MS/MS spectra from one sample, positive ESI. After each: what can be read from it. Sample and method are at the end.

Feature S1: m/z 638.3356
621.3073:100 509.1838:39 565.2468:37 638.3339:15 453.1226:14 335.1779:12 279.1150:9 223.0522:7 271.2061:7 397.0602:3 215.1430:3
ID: Peaks explained: 621.3073 C33H51O7P2+, 565.2468 C29H43O7P2+, 509.1838 C25H35O7P2+, 453.1226 C21H27O7P2+. Best ion formula, uncertain: C33H54NO7P2+. Observed at 4.8 min.
Ranked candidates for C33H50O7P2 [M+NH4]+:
  CC(C)(C)c1ccc(OP2OCC3(CO2)COP(=O)(Oc2ccc(C(C)(C)C)cc2C(C)(C)C)OC3)c(C(C)(C)C)c1 (39%)
  other (61%)

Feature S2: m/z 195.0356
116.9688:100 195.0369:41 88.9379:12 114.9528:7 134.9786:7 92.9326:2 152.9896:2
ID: Likely inorganic or metal-containing ion. Observed at 5.3 min.

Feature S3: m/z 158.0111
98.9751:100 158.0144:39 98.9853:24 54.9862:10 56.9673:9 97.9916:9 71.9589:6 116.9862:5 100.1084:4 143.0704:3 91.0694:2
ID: Likely inorganic or metal-containing ion. Observed at 5.3 min.

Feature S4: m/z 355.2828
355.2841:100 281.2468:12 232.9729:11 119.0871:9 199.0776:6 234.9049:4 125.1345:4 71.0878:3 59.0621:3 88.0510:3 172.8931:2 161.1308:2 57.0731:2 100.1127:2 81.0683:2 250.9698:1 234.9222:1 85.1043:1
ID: Best ion formula, uncertain: C21H39O4+. Observed at 1.6 min.

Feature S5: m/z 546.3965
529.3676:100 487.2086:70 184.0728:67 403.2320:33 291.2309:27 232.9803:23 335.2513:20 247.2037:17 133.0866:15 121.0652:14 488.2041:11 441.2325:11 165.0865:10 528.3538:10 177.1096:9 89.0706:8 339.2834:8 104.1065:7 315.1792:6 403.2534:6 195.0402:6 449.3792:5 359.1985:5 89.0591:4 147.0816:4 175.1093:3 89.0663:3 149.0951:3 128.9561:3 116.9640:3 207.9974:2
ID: By mass alone: 133.0866 C6H13O3+, 121.0652 C8H9O+, 104.1065 C5H14NO+, 89.0706 C3H9N2O+. Observed at 1.7 min.

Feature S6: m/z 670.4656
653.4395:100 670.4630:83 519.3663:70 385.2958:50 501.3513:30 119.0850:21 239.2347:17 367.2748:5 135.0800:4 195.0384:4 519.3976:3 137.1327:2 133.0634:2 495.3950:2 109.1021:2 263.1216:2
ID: Neutral losses: NH3 to 653.4395. By mass alone: 119.0850 C9H11+. Formula candidates: C35H64N3O9+ (92% of fragment height). Observed at 5.2 min.

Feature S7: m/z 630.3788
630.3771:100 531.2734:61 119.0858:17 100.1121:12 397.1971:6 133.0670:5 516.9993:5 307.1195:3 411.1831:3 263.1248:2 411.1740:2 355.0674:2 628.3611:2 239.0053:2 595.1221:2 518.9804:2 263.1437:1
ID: By mass alone: 119.0858 C9H11+, 100.1121 C6H14N+. Observed at 2.8 min.

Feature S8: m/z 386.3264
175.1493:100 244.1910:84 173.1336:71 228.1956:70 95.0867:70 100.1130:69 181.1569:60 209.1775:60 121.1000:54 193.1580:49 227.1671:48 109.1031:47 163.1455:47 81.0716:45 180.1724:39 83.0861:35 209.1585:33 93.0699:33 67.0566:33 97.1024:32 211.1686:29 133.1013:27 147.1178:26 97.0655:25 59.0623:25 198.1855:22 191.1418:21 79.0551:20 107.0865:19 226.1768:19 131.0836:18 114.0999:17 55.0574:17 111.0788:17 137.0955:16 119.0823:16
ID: Formula candidates: C22H44NO4+ (55% of fragment height). If C22H44NO4+: peaks explained: 244.1910 C13H26NO3+, 228.1956 C13H26NO2+, 175.1493 C13H19+, 173.1336 C13H17+. Observed at 3.4 min.

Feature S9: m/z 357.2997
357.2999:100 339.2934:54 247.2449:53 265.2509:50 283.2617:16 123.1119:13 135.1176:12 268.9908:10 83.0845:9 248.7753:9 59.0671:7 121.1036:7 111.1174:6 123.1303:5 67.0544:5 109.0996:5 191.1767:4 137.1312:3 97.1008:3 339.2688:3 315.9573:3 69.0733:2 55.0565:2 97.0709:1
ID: Ion formula C21H41O4+; adduct and structure open. A better scan would help confirm this. Observed at 3.0 min.

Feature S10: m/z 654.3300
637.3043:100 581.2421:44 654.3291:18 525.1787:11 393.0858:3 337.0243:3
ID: Neutral losses: NH3 to 637.3043. Fragment formulas: 637.3043 C33H51O8P2+, 581.2421 C29H43O8P2+, 525.1787 C25H35O8P2+. Tentatively CC(C)(C)c1ccc(OP2(=O)OCC3(CO2)COP(=O)(Oc2ccc(C(C)(C)C)cc2C(C)(C)C)OC3)c(C(C)(C)C)c1 (C33H50O8P2, [M+NH4]+). Observed at 2.9 min.
Ranked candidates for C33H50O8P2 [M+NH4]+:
  CC(C)(C)c1ccc(OP2(=O)OCC3(CO2)COP(=O)(Oc2ccc(C(C)(C)C)cc2C(C)(C)C)OC3)c(C(C)(C)C)c1 (63%)
  other (37%)

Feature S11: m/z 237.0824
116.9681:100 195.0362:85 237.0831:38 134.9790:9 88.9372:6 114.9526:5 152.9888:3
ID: Probably not a sample metabolite as such: calcium adduct ion, CaC8H21O3S+. Observed at 4.3 min.

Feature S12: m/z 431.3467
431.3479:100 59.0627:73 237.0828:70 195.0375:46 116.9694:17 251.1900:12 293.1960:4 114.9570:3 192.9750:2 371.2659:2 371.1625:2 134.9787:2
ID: Best ion formula, uncertain: C23H47N2O5+. This ion alone may not settle the call. Some main peaks are unassigned, so the spectrum may be mixed. Observed at 1.5 min.

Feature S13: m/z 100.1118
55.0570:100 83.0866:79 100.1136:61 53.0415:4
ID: Neutral losses: NH3 to 83.0866. Ion formula C6H14N+; adduct and structure open. Observed at 4.3 min.

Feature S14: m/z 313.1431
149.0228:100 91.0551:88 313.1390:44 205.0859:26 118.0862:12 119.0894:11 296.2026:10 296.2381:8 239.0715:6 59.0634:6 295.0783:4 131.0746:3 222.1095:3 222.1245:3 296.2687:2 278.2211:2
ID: [M+H]+ of C19H20O4; probably Benzyl butyl phthalate, CCCCOC(=O)c1ccccc1C(=O)OCc1ccccc1 or a near isomer. Class: Benzene and substituted derivatives. Observed at 4.6 min.
Ranked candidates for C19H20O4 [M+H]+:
  Benzyl butyl phthalate, CCCCOC(=O)c1ccccc1C(=O)OCc1ccccc1 (44%)
  other (56%)

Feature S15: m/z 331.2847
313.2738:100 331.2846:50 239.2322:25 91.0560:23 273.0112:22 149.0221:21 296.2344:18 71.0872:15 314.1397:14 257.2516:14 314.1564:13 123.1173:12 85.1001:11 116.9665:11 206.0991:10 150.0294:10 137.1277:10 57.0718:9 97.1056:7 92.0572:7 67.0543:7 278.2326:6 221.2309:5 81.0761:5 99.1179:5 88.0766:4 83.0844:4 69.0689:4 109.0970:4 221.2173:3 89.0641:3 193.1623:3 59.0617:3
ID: Fragments: 313.2738 C19H37O3+, 123.1173 C9H15+, 99.1179 C7H15+, 67.0543 C5H7+. Likely formula C19H38O4 ([M+H]+, ion C19H39O4+). Observed at 2.7 min.

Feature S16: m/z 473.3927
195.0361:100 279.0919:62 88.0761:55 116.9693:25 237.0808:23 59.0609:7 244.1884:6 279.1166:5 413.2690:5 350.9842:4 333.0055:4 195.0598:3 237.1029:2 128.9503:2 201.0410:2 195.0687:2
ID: By mass alone: 88.0761 C4H10NO+, 59.0609 C2H7N2+. Observed at 3.2 min.

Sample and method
Organism: Mus musculus
Study design: Male mice of three strains (BKS, BL6, BTBR) with wild-type or db/+ or ob/+ genotypes were fed a control diet or a 54% lard high-fat diet for about 32 weeks. Lipidomics of sciatic nerve was used to find lipid changes linked to diet-induced peripheral neuropathy.
Method: QTOF positive mode
Material: sciatic nerve
Strain: BKS (C57BLKS/J)
Time: 36 weeks of age
Treatment: control diet
Genotype: wild type
Data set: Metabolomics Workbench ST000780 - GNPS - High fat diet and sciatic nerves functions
Keywords: Metabolomics Workbench, ST000780, MS analysis
